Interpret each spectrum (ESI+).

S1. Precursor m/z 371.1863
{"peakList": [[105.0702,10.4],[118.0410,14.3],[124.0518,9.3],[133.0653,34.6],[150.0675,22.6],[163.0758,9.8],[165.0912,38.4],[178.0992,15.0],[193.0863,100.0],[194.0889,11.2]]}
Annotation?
[M+H-H2O]+ of C22H28O6; a weak lead is C=CCc1cc(OC)c(OC(C)C(O)c2ccc(OC)c(OC)c2)c(OC)c1 or something close to it. Estimated probability 0.52. Elutes at 399 s.
Chance of each structure for C22H28O6 [M+H-H2O]+: C=CCc1cc(OC)c(OC(C)C(O)c2ccc(OC)c(OC)c2)c(OC)c1 (0.34); C=CCc1cc(OC)c(OC(C)C(OC)c2ccc(O)c(OC)c2)c(OC)c1 (0.11); not listed (0.55)
Peaks: 105.0702: C8H9+; 118.0410: C8H6O+•; 133.0653: C9H9O+; 150.0675: C9H10O2+•; 163.0758: C10H11O2+; 165.0912: C10H13O2+; 178.0992: C11H14O2+•; 193.0863: C11H13O3+

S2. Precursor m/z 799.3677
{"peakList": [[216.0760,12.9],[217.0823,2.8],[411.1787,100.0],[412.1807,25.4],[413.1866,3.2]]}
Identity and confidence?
Best ion formula, uncertain: C44H56NaO12+. Estimated probability 0.70. Elutes at 399 s.
Peaks: 216.0760: C11H13NaO3+•

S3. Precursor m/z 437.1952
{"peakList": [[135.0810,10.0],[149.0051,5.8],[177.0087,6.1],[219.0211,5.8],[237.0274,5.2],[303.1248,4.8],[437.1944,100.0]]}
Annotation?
[M+Na]+ of C24H30O6; a weak lead is Dimethyldibenzylidene sorbitol, Cc1ccc(C2OC3COC(c4ccc(C)c(C)c4)OC3C(C(O)CO)O2)cc1C or something close to it. Estimated probability 0.59. Elutes at 412 s.
Chance of each structure for C24H30O6 [M+Na]+: Dimethyldibenzylidene sorbitol, Cc1ccc(C2OC3COC(c4ccc(C)c(C)c4)OC3C(C(O)CO)O2)cc1C (0.50); CCc1ccc(C2OC3COC(c4ccc(CC)cc4)OC3C(C(O)CO)O2)cc1 (0.04); not listed (0.46)
Peaks: 135.0810: C9H11O+; 149.0051: C2H6NaO6+; 303.1248: C17H19O5+; 437.1944: C24H30NaO6+ (precursor)

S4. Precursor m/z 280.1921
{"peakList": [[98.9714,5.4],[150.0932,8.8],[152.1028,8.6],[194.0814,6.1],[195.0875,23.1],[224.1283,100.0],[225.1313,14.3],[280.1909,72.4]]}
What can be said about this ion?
Ranked ion formulas (unconfirmed): C16H26NO3+ 0.17. Neutral losses: C4H8 to 224.1283. Elutes at 419 s.

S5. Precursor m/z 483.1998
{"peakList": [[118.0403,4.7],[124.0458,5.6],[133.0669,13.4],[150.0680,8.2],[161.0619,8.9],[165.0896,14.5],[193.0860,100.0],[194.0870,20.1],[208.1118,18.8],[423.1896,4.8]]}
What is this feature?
Best ion formula, uncertain: C25H32NaO8+. This spectrum alone may not be enough to confirm it. Estimated probability 0.69. Elutes at 419 s.
Chance of each structure for C25H32O8 [M+Na]+: C=CCc1cc(OC)c(OC(C)C(OC(C)=O)c2cc(OC)c(OC)c(OC)c2)c(OC)c1 (0.36); not listed (0.64)
Peaks: 165.0896: C8H14NaO2+; 193.0860: C11H13O3+

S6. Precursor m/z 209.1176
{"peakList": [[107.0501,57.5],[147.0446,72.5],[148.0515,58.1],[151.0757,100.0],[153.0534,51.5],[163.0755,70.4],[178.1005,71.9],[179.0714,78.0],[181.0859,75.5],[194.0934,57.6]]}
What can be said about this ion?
Ion C12H17O3+, likely [M+H]+ of C12H16O3; structure open. Estimated probability 0.73. Elutes at 431 s.
Chance of each structure for C12H16O3 [M+H]+: Isoelemicin, CC=Cc1cc(OC)c(OC)c(OC)c1 (0.42); alpha-Asarone, CC=Cc1cc(OC)c(OC)cc1OC (0.17); not listed (0.41)
Peaks: 107.0501: C7H7O+; 147.0446: C9H7O2+ (C3H10O lost); 148.0515: C9H8O2+•; 151.0757: C9H11O2+ (C3H6O lost); 163.0755: C10H11O2+ (C2H6O lost); 179.0714: C10H11O3+ (C2H6 lost); 181.0859: C10H13O3+ (C2H4 lost); 194.0934: C11H14O3+•

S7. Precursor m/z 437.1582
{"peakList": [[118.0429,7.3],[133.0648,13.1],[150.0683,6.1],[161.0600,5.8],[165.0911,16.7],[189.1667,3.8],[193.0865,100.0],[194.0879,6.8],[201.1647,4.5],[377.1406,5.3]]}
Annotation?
Likely C=CCc1cc(OC)c(OC(C)C(OC(C)=O)c2ccc3c(c2)OCO3)c(OC)c1 (C23H26O7, [M+Na]+). Likely class: Benzene and substituted derivatives. Estimated probability 0.70. Elutes at 434 s.
Chance of each structure for C23H26O7 [M+Na]+: C=CCc1cc(OC)c(OC(C)C(OC(C)=O)c2ccc3c(c2)OCO3)c(OC)c1 (0.70); not listed (0.30)
Peaks: 133.0648: C9H9O+; 161.0600: C10H9O2+; 165.0911: C10H13O2+; 193.0865: C11H13O3+; 201.1647: C15H21+; 377.1406: C23H21O5+ (H5NaO2 lost)

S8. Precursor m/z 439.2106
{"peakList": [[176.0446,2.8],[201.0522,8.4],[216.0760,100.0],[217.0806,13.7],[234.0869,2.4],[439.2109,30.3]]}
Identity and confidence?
[M+Na]+ of C24H32O6; a weak lead is C=CCc1cc(OC)c(OC(C)C(OC(C)C)c2ccc(O)c(OC)c2)c(OC)c1 or something close to it. Estimated probability 0.52. Elutes at 448 s.
Chance of each structure for C24H32O6 [M+Na]+: C=CCc1cc(OC)c(OC(C)C(OC(C)C)c2ccc(O)c(OC)c2)c(OC)c1 (0.31); C=CCc1cc(OC)c(OC(C)C(OCC)c2ccc(OC)c(OC)c2)c(OC)c1 (in silico) (0.07); not listed (0.62)
Peaks: 201.0522: C10H10NaO3+; 216.0760: C11H13NaO3+•; 439.2109: C24H32NaO6+ (precursor)

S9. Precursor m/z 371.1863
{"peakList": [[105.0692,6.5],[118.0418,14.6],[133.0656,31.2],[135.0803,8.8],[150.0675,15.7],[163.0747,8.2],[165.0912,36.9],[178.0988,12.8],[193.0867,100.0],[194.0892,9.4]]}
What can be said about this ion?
[M+H-H2O]+ of C22H28O6; a weak lead is C=CCc1cc(OC)c(OC(C)C(O)c2ccc(OC)c(OC)c2)c(OC)c1 or something close to it. Estimated probability 0.52. Elutes at 448 s.
Chance of each structure for C22H28O6 [M+H-H2O]+: C=CCc1cc(OC)c(OC(C)C(O)c2ccc(OC)c(OC)c2)c(OC)c1 (0.34); C=CCc1cc(OC)c(OC(C)C(OC)c2ccc(O)c(OC)c2)c(OC)c1 (0.11); not listed (0.55)
Peaks: 105.0692: C8H9+; 118.0418: C8H6O+•; 133.0656: C9H9O+; 135.0803: C9H11O+; 150.0675: C9H10O2+•; 163.0747: C10H11O2+; 165.0912: C10H13O2+; 178.0988: C11H14O2+•; 193.0867: C11H13O3+

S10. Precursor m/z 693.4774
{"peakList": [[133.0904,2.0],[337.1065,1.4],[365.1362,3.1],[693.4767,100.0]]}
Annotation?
Best ion formula, uncertain: C34H70NaO12+. This ion alone may not settle the call. Elutes at 463 s.

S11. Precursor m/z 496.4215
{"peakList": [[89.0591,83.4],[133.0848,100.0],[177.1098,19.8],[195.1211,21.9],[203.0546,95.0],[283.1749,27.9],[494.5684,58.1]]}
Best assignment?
Best ion formula, uncertain: C26H58NO7+. Elutes at 512 s.

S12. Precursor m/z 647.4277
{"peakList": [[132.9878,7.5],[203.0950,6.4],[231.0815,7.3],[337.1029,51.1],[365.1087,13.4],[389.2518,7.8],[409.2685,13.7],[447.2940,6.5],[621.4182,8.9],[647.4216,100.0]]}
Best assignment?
Ranked ion formulas (unconfirmed): C36H59N2O8+ 0.13. Elutes at 689 s.

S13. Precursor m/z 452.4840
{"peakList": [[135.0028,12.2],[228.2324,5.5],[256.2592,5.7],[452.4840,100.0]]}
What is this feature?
Best ion formula, uncertain: C30H62NO+. Elutes at 731 s.

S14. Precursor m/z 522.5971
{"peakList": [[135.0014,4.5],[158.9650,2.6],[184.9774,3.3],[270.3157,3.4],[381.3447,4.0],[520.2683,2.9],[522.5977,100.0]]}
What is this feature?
Best ion formula, uncertain: C36H76N+. Elutes at 763 s.

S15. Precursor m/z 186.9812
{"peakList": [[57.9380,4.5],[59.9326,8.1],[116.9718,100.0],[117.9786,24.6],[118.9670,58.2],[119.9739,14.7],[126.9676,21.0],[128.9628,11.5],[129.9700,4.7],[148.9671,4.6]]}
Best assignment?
Likely inorganic or metal-containing ion. Estimated probability 0.80. Elutes at 796 s.

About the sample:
Source given for the study: food metagenome
Instrument: maXis
Study design: A survey of commercially available and homemade beverages (beer, wine, spirits, coffee, tea, milk, juices, soda, kombucha) profiled by untargeted LC-MS/MS for a global foodomics reference. Samples are different beverage types without designed replicates or interventions.
Material: Spiced Jaegermeister 35.5% ABV
Method: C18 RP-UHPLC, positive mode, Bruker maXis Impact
Beverage category: grain/grass
Extract: ethanol extraction
Study: GFOP beverage
Repository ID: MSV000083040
